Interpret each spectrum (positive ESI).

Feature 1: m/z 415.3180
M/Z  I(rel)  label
95.084  21  C7H11+
97.064  23  C6H9O+
105.069  23  C8H9+
109.102  20  C8H13+
119.084  27  C9H11+
123.080  25
133.063  19  C9H9O+
133.102  20  C10H13+
135.114  25
145.099  28  C11H13+
149.057  19  C9H9O2+
159.114  32
161.132  23  C12H17+
173.133  25  C13H17+
209.076  22
213.164  23  C16H21+
215.178  30  C16H23+
241.193  25  C18H25+ (loss of C9H18O3)
255.209  17  C19H27+ (loss of C8H16O3)
357.277  20  C24H37O2+ (loss of C3H6O)
397.307  100  C27H41O2+ (loss of H2O)
398.308  33
Annotation: Likely trihydroxycholestanoic acid, CC(CCCC(C)C1CCC2C3C(O)CC4CC(O)CCC4(C)C3CC(O)C12C)C(=O)O or a close isomer (C27H46O5, [M+H-2H2O]+). Likely class: Steroids and steroid derivatives. (p = 0.79). Elutes at 364 s.
Possible structures for C27H46O5 [M+H-2H2O]+ (probability): trihydroxycholestanoic acid, CC(CCCC(C)C1CCC2C3C(O)CC4CC(O)CCC4(C)C3CC(O)C12C)C(=O)O: 10% | CC(CCCC(C)C1CC(O)C2C3C(O)CC4CC(O)CCC4(C)C3CCC12C)C(=O)O: 6% | CCC1C(O)C2C(CC(O)C3(C)C(C(C)CC(C)C(=O)O)CCC23)C2(C)CCC(O)CC12: 4% | something else: 80%

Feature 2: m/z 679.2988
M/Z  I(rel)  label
85.028  5  C4H5O2+
97.026  9  C5H5O2+
101.057  14
103.036  4
113.057  4
119.068  6  C5H11O3+
127.038  5  C6H7O3+
143.069  100  C7H11O3+
155.070  9  C8H11O3+
161.078  14
167.072  7  C9H11O3+
185.079  22  C9H13O4+
186.085  6
203.089  25  C9H15O5+
204.095  5
243.124  4  C12H19O5+
261.131  26  C12H21O6+
Annotation: Ion formula probably C27H51O19+. (p = 0.85). Elutes at 120 s.

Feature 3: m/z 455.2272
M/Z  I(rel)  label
109.102  37  C8H13+
111.044  29  C6H7O2+
121.062  31  C6H10NaO+
121.102  33  C9H13+
123.041  84
123.081  72
133.101  31  C10H13+
137.058  47
141.092  30  C8H13O2+
163.073  30
177.092  27  C11H13O2+
179.067  34  C8H12NaO3+
181.084  51
209.078  100
221.116  35
223.093  36  C10H16NaO4+
235.131  45
239.091  31
267.121  49
295.150  39
453.218  31
455.226  26
Annotation: Ion formula probably C21H36NaO9+. This scan alone may not settle the call. (p = 0.56). Elutes at 459 s.

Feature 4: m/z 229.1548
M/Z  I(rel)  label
70.065  21  C4H8N+ (loss of C7H13NO3)
96.080  6  C6H10N+ (loss of C5H11NO3)
100.075  30  C5H10NO+ (loss of C6H11NO2)
114.055  8  C5H8NO2+ (loss of C6H13NO)
114.091  10  C6H12NO+ (loss of C5H9NO2)
116.071  3
124.076  4  C7H10NO+ (loss of C4H11NO2)
126.091  2
142.086  100  C7H12NO2+ (loss of C4H9NO)
143.090  7
170.080  3
229.155  86  C11H21N2O3+ precursor
Annotation: [M]+ of C11H21N2O3; best candidate, uncertain: Tmap, CC(C(=O)N1CCCC1C(=O)[O-])[N+](C)(C)C. (p = 0.66). Elutes at 25 s.
Possible structures (probability): Tmap, CC(C(=O)N1CCCC1C(=O)[O-])[N+](C)(C)C as [M]+: 66% | C[N+](C)(C)CCC(=O)N1CCCC1C(=O)O as [M]+ (in silico): 3% | something else: 31%

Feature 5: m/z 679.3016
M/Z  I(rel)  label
83.048  9  C5H7O+
85.028  14  C4H5O2+
97.028  22  C5H5O2+
101.060  6  C5H9O2+
103.040  7  C4H7O3+
111.043  13  C6H7O2+
113.058  20  C6H9O2+
127.038  16  C6H7O3+
143.070  100  C7H11O3+
144.073  5
145.052  12
155.069  21  C8H11O3+
161.081  4  C7H13O4+
167.075  4
185.081  56  C9H13O4+
186.083  10
203.091  47  C9H15O5+
204.094  7
221.102  8  C9H17O6+
276.143  6
313.000  5
330.108  7
Annotation: Ion formula probably C27H51O19+. (p = 0.85). Elutes at 50 s.

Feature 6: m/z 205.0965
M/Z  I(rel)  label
91.053  5  C7H7+ (loss of C4H6N2O2)
103.055  6  C8H7+ (loss of C3H6N2O2)
109.065  8  C7H9O+ (loss of C4H4N2O)
115.053  17  C9H7+ (loss of C2H6N2O2)
117.057  13
118.065  100  C8H8N+ from *c1c[nH]c2ccccc12
119.067  10
120.078  5
123.047  4
123.081  13
130.065  14  C9H8N+ indolylmethyl (quinolinium)
132.080  25  C9H10N+ from *Cc1c[nH]c2ccccc12
142.064  23  C10H8N+ (loss of CH5NO2)
143.073  44
144.080  41  C10H10N+ (loss of CH3NO2)
146.059  80  C9H8NO+ (loss of C2H5NO)
147.062  8
155.058  5
159.090  17  C10H11N2+ tryptophan immonium
160.095  5
170.059  10  C11H8NO+ (loss of H2O + NH3)
188.070  8  C11H10NO2+ (loss of NH3)
Annotation: [M+H]+ of C11H12N2O2, probably Tryptophan, NC(Cc1c[nH]c2ccccc12)C(=O)O. Likely class: Indoles and derivatives. (p = 0.71). Elutes at 59 s.
Possible structures for C11H12N2O2 [M+H]+ (probability): Tryptophan, NC(Cc1c[nH]c2ccccc12)C(=O)O: 71% | something else: 29%

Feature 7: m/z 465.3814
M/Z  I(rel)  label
71.086  4
85.103  7
89.060  27
95.087  4
109.101  4  C8H13+
111.044  3
123.041  4
123.081  6
133.085  26
137.096  8  C9H13O+
165.053  3
165.091  100  C10H13O2+
166.094  14
167.097  3
169.090  3
177.113  8
203.103  3
205.121  8  C13H17O2+
235.131  3
237.115  4
444.367  4
463.310  6
Annotation: Likely formula C25H52O7 ([M+H]+, ion C25H53O7+). (p = 0.71). Elutes at 431 s.
Possible structures for C25H52O7 [M+H]+ (probability): CCCCCCCCCCCCCOCCOCCOCCOCCOCCOCCO: 48% | CC(C)CCCCCCCCCCOCCOCCOCCOCCOCCOCCO: 4% | something else: 48%

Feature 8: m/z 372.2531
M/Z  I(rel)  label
93.070  10  C7H9+
95.048  13  C6H7O+
97.063  9  C6H9O+
105.069  16  C8H9+
107.046  12
109.063  10  C7H9O+
111.078  10  C7H11O+
121.100  15  C9H13+
123.042  100
123.079  17
131.050  27  C9H7O+
133.063  10  C9H9O+
133.101  14  C10H13+
137.022  24  C7H5O3+
139.074  11  C8H11O2+
149.059  41  C9H9O2+
149.133  14  C11H17+
157.059  9
163.075  15  C10H11O2+
175.073  20
177.092  10  C11H13O2+ (loss of C12H21NO)
372.252  31  C23H34NO3+ precursor
Annotation: Ion formula probably C23H34NO3+. (p = 0.78). Elutes at 374 s.

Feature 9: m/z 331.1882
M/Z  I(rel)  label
105.032  38  C7H5O+
123.079  6
149.059  100  C9H9O2+ (loss of C11H18O2)
150.062  12
165.089  6  C10H13O2+ (loss of C10H14O2)
173.058  13  C11H9O2+ (loss of C9H18O2)
183.077  7
187.075  7  C12H11O2+ (loss of C8H16O2)
191.105  25  C12H15O2+ (loss of C8H12O2)
197.095  18  C14H13O+ (loss of C6H14O3)
203.106  8  C13H15O2+ (loss of C7H12O2)
205.121  9  C13H17O2+ (loss of C7H10O2)
215.105  67  C14H15O2+ (loss of C6H12O2)
216.108  13
217.120  11  C14H17O2+ (loss of C6H10O2)
225.126  28  C16H17O+ (loss of C4H10O3)
229.121  14  C15H17O2+ (loss of C5H10O2)
243.137  21  C16H19O2+ (loss of C4H8O2)
245.151  6  C16H21O2+ (loss of C4H6O2)
267.173  30  C19H23O+ (loss of CH2O2 + H2O)
285.183  44  C19H25O2+ (loss of CH2O2)
286.187  6
Annotation: [M+H]+ of C20H26O4; best candidate, uncertain: Carnosol, CC(C)c1cc2c(c(O)c1O)C13CCCC(C)(C)C1CC2OC3=O. (p = 0.55). Elutes at 365 s.
Possible structures for C20H26O4 [M+H]+ (probability): Carnosol, CC(C)c1cc2c(c(O)c1O)C13CCCC(C)(C)C1CC2OC3=O: 55% | CC(C)c1cc(O)c2c(c1O)C1CC3C(C)(C)CCCC23C(=O)O1: 13% | CC(C)C1=CC(=O)C2=C(CCC3C(C)(C(=O)O)CCCC23C)C1=O: 6% | CC(C)c1c(O)cc2c(c1O)C1CC3C(C)(C)CCCC23C(=O)O1: 5% | something else: 21%

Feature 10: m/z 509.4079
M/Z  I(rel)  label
71.086  15  C5H11+
85.102  20  C6H13+
89.060  81
97.064  10  C6H9O+
115.074  12  C6H11O2+
119.089  10
123.043  15
123.081  20
133.086  100
137.100  14
139.076  10  C8H11O2+
177.113  32
181.087  14  C10H13O3+
193.086  19  C11H13O3+
195.104  12
205.085  15
209.079  27
223.096  15
237.111  15
267.123  11
279.122  12
507.332  14
Annotation: Likely formula C27H56O8 ([M+H]+, ion C27H57O8+). This scan alone may not settle the call. (p = 0.74). Elutes at 431 s.
Possible structures for C27H56O8 [M+H]+ (probability): CCCCCCCCCCCCCOCCOCCOCCOCCOCCOCCOCCO: 9% | CC(C)CCCCCCCCCCOCCOCCOCCOCCOCCOCCOCCO: 7% | something else: 84%

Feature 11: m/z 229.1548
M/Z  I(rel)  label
70.065  19  C4H8N+ (loss of C7H13NO3)
96.080  5  C6H10N+ (loss of C5H11NO3)
98.060  3
114.055  12  C5H8NO2+ (loss of C6H13NO)
114.090  6  C6H12NO+ (loss of C5H9NO2)
116.070  4
124.076  5  C7H10NO+ (loss of C4H11NO2)
142.086  100  C7H12NO2+ (loss of C4H9NO)
143.089  8
170.082  3
229.155  90  C11H21N2O3+ precursor
Annotation: [M]+ of C11H21N2O3; best candidate, uncertain: Tmap, CC(C(=O)N1CCCC1C(=O)[O-])[N+](C)(C)C. (p = 0.69). Elutes at 27 s.
Possible structures (probability): Tmap, CC(C(=O)N1CCCC1C(=O)[O-])[N+](C)(C)C as [M]+: 69% | C[N+](C)(C)CCC(=O)N1CCCC1C(=O)O as [M]+ (in silico): 3% | something else: 28%

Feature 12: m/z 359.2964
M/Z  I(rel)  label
81.070  25  C6H9+
93.070  36  C7H9+
95.086  57  C7H11+
107.086  61  C8H11+
109.101  49  C8H13+
119.086  23  C9H11+
121.102  67  C9H13+
123.117  24  C9H15+
133.101  31  C10H13+
135.117  100  C10H15+
147.117  33  C11H15+
149.132  74  C11H17+
159.118  18  C12H15+
161.133  29  C12H17+ (loss of C12H22O2)
163.149  36  C12H19+ (loss of C12H20O2)
175.149  22  C13H19+ (loss of C11H20O2)
177.128  20  C12H17O+ (loss of C12H22O)
177.165  17  C13H21+ (loss of C11H18O2)
189.164  20  C14H21+ (loss of C10H18O2)
195.138  29  C12H19O2+ (loss of C12H20)
203.181  20  C15H23+ (loss of C9H16O2)
359.296  45  C24H39O2+ precursor
Annotation: Likely Lithocholic acid, CC(CCC(=O)O)C1CCC2C3CCC4CC(O)CCC4(C)C3CCC12C or a close isomer (C24H40O3, [M+H-H2O]+). Likely class: Steroids and steroid derivatives. (p = 0.82). Elutes at 408 s.
Possible structures for C24H40O3 [M+H-H2O]+ (probability): Lithocholic acid, CC(CCC(=O)O)C1CCC2C3CCC4CC(O)CCC4(C)C3CCC12C: 48% | CC(CCC(=O)O)C1CCC2C3CCC4CCCC(O)C4(C)C3CCC12C: 4% | 7alpha-Hydroxy-5beta-cholan-24-oic Acid, CC(CCC(=O)O)C1CCC2C3C(O)CC4CCCCC4(C)C3CCC12C: 3% | something else: 45%

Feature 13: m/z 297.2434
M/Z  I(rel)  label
81.070  20  C6H9+
93.070  14  C7H9+
95.086  69  C7H11+
109.065  15  C7H9O+ (loss of C11H24O2)
109.101  19  C8H13+ (loss of C10H20O3)
119.085  14  C9H11+ (loss of C9H22O3)
121.102  21  C9H13+ (loss of C9H20O3)
123.042  17
123.081  26
135.080  12  C9H11O+ (loss of C9H22O2)
135.117  21  C10H15+ (loss of C8H18O3)
137.096  23  C9H13O+ (loss of C9H20O2)
145.100  12  C11H13+ (loss of C7H20O3)
159.118  12  C12H15+ (loss of C6H18O3)
169.122  31  C10H17O2+ (loss of C8H16O)
169.159  29  C11H21O+ (loss of C7H12O2)
179.068  16
183.138  100  C11H19O2+ (loss of C7H14O)
184.143  15
237.112  41
295.119  24
297.239  13  C18H33O3+ precursor
Annotation: Ion formula probably C18H33O3+. This scan alone may not settle the call. (p = 0.66). Elutes at 412 s.

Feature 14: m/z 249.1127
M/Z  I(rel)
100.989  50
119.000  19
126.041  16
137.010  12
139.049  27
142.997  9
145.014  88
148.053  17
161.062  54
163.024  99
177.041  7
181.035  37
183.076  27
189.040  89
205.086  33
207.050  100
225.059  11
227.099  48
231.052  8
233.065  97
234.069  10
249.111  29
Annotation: Composition C14H17O4+; not identified further. This scan alone may not settle the call. Some main peaks are unassigned, so the spectrum may be mixed. Elutes at 223 s.

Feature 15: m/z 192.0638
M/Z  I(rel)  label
91.054  5  C7H7+ benzyl/tropylium
104.049  2
107.047  13  C7H7O+ (loss of C3H3NO2)
118.063  8  C8H8N+ (loss of C2H2O3)
128.048  84  C9H6N+ (loss of CH2O2 + H2O)
129.047  6
132.042  27  C8H6NO+ from *C1C(O)=Nc2ccccc21
132.065  3
133.076  3
135.042  20
146.059  100  C9H8NO+ (loss of CH2O2)
147.061  12
147.091  20
148.095  2
149.101  3
Annotation: [M+H]+ of C10H9NO3, probably (2-oxo-2,3-dihydro-1H-indol-3-yl)acetic acid, O=C(O)CC1C(O)=Nc2ccccc21. Likely class: Indoles and derivatives. (p = 0.86). Elutes at 180 s.
Possible structures for C10H9NO3 [M+H]+ (probability): (2-oxo-2,3-dihydro-1H-indol-3-yl)acetic acid, O=C(O)CC1C(O)=Nc2ccccc21: 86% | something else: 14%

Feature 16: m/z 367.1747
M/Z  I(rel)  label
121.103  66
123.043  43
123.083  72
123.118  38
137.097  53  C9H13O+
139.074  39  C8H11O2+
151.070  35
179.070  36  C10H11O3+ (loss of C9H16O4)
179.109  43
181.085  56  C10H13O3+ (loss of C9H14O4)
183.061  42
191.070  32  C11H11O3+ (loss of C8H16O4)
191.108  32  C12H15O2+ (loss of C7H12O5)
209.079  100  C11H13O4+ (loss of C8H14O3)
223.098  37  C12H15O4+ (loss of C7H12O3)
235.134  45  C14H19O3+ (loss of C5H8O4)
237.111  99  C13H17O4+ (loss of C6H10O3)
249.110  38  C14H17O4+ (loss of C5H10O3)
307.155  48  C17H23O5+ (loss of C2H4O2)
365.157  54
365.196  64
367.170  35  C19H27O7+ precursor
Annotation: Ion formula probably C19H27O7+. This scan alone may not settle the call. (p = 0.78). Elutes at 447 s.
Possible structures for C19H28O8 [M+H-H2O]+ (probability): Artesunate, CC1CCC2C(C)C(OC(=O)CCC(=O)O)OC3OC4(C)CCC1C32OO4: 30% | something else: 70%

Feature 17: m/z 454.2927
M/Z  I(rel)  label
95.086  6  C7H11+
97.062  6
111.044  6  C6H7O2+
119.087  7  C9H11+
121.100  9  C9H13+
123.042  16
123.081  14
137.058  6  C8H9O2+
151.073  8  C9H11O2+
155.009  8  C3H8O5P+
177.087  5
181.083  5  C10H13O3+
193.082  7
207.098  7
209.078  17  C11H13O4+
235.128  6
267.123  7
282.279  17  C18H36NO+ (loss of C3H9O6P)
283.281  6
295.152  7
313.274  100  C19H37O3+ (loss of C2H8NO4P)
314.276  24
Annotation: Tentatively the lipid LPE 16:0 (C21H44NO7P, [M+H]+). (p = 0.59). Elutes at 380 s.

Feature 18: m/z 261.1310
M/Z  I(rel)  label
81.070  5  C6H9+ (loss of C4H13NaO6)
84.083  10
97.063  6
109.064  7  C7H9O+ (loss of C3H13NaO5)
123.081  14
125.095  9  C8H13O+ (loss of C2H9NaO5)
137.058  6
149.100  5
167.070  6
169.089  8
194.971  5
261.131  100  C10H22NaO6+ precursor
Annotation: Ion formula probably C10H22NaO6+. This ion alone may not settle the call. (p = 0.55). Elutes at 60 s.

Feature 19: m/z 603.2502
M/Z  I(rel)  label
85.029  13  C4H5O2+
97.028  49  C5H5O2+
103.039  11  C4H7O3+
111.044  8  C6H7O2+
113.061  13  C6H9O2+
117.055  6  C5H9O3+
127.039  20  C6H7O3+
127.076  10  C7H11O2+
143.071  100  C7H11O3+
144.072  17
145.049  15  C6H9O4+
155.068  6  C8H11O3+
173.081  7  C8H13O4+
185.080  20  C9H13O4+
203.092  32  C9H15O5+
221.101  8  C9H17O6+
313.090  21  C14H17O8+
319.138  26  C14H23O8+
321.108  20  C20H17O4+
363.115  6  C11H23O13+
402.129  8
411.133  17  C12H27O15+ (loss of C12H16O2)
Annotation: Ion formula probably C24H43O17+. (p = 0.76). Elutes at 32 s.

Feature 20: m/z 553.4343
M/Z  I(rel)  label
85.101  26  C6H13+
89.060  100  C4H9O2+
90.064  9
97.063  9  C6H9O+
117.091  11  C6H13O2+
123.042  10
123.080  11
131.070  10  C6H11O3+
133.086  99  C6H13O3+
137.059  10  C8H9O2+
177.113  46  C8H17O4+
181.084  11  C10H13O3+
197.078  12  C10H13O4+
221.118  12  C13H17O3+
237.115  9
249.147  9  C15H21O3+
267.118  10
293.136  11
295.115  11
295.154  14
311.259  15
371.228  13  C16H35O9+ (loss of C13H26)
Annotation: Likely formula C29H60O9 ([M+H]+, ion C29H61O9+). Likely class: Organooxygen compounds. This scan alone may not settle the call. (p = 0.85). Elutes at 428 s.
Possible structures for C29H60O9 [M+H]+ (probability): CCCCCCCCCCCCCOCCOCCOCCOCCOCCOCCOCCOCCO: 23% | something else: 77%

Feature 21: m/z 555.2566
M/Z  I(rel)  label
97.025  2  C3H6NaO2+
113.059  1
127.083  1
143.068  1  C5H12NaO3+
183.112  1
223.090  1
255.137  1
265.082  1
267.116  2
283.114  1
283.147  2
295.112  1
295.147  1
309.126  1
309.156  1  C13H25O8+
312.086  1
329.148  1  C21H22NaO2+
337.175  1
357.212  1
393.204  22
394.211  4
555.254  100  C29H40NaO9+ precursor
Annotation: Ion formula probably C29H40NaO9+. (p = 0.52). Elutes at 199 s.

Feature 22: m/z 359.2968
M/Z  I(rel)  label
81.069  26  C6H9+
93.070  22  C7H9+
95.086  58  C7H11+
107.085  62  C8H11+
109.102  56  C8H13+
119.085  18  C9H11+
121.101  70  C9H13+
123.117  21  C9H15+
133.101  33  C10H13+
135.117  94  C10H15+
136.121  18
147.118  29  C11H15+
149.133  100  C11H17+
161.133  27  C12H17+ (loss of C12H22O2)
163.148  45  C12H19+ (loss of C12H20O2)
175.149  22  C13H19+ (loss of C11H20O2)
177.127  18  C12H17O+ (loss of C12H22O)
177.164  17  C13H21+ (loss of C11H18O2)
189.165  24  C14H21+ (loss of C10H18O2)
195.139  39  C12H19O2+ (loss of C12H20)
249.186  18  C16H25O2+ (loss of C8H14)
359.297  45  C24H39O2+ precursor
Annotation: Likely Lithocholic acid, CC(CCC(=O)O)C1CCC2C3CCC4CC(O)CCC4(C)C3CCC12C or a close isomer (C24H40O3, [M+H-H2O]+). Likely class: Steroids and steroid derivatives. (p = 0.82). Elutes at 406 s.
Possible structures for C24H40O3 [M+H-H2O]+ (probability): Lithocholic acid, CC(CCC(=O)O)C1CCC2C3CCC4CC(O)CCC4(C)C3CCC12C: 47% | CC(CCC(=O)O)C1CCC2C3CCC4CCCC(O)C4(C)C3CCC12C: 4% | 7alpha-Hydroxy-5beta-cholan-24-oic Acid, CC(CCC(=O)O)C1CCC2C3C(O)CC4CCCCC4(C)C3CCC12C: 3% | something else: 46%

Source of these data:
Sample origin: Homo sapiens
MS platform: maXis
Study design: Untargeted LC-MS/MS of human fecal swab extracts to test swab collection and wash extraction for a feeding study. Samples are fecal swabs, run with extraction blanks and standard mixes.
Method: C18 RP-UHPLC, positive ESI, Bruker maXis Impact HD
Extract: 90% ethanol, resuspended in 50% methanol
Material: feces (swab extract)
Study: feeding study
Accession: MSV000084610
